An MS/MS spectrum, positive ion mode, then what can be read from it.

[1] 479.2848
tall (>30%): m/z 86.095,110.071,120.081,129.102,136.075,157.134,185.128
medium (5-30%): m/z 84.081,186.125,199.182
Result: Small ions: 120.081 C8H10N+, 86.095 C5H12N+, 84.081 C5H10N+. Elutes at 208 s.

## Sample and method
Sample origin: Mus musculus
Acquired on: maXis
Preparation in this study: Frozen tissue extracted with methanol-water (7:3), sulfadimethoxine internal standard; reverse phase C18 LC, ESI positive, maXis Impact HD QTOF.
Study design: Antibiotic-treated mice were gavaged with individual bile acids (glycocholic, taurocholic, tyrosocholic, or a phenylalanocholic/leucocholic/tyrosocholic mix) or vehicle. Tissues and blood from many body sites were profiled by LC-MS to map bile acid distribution.
Treatment: gavage of Taurocholic acid
Material: stomach
Extract: methanol-water (7:3)
Method: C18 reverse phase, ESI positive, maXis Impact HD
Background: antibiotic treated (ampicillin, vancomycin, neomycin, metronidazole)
Health: healthy
Dataset: Antibiotic Mice All Tissue
Tags: Antibiotics, Bile Acids, Mice tissue
MassIVE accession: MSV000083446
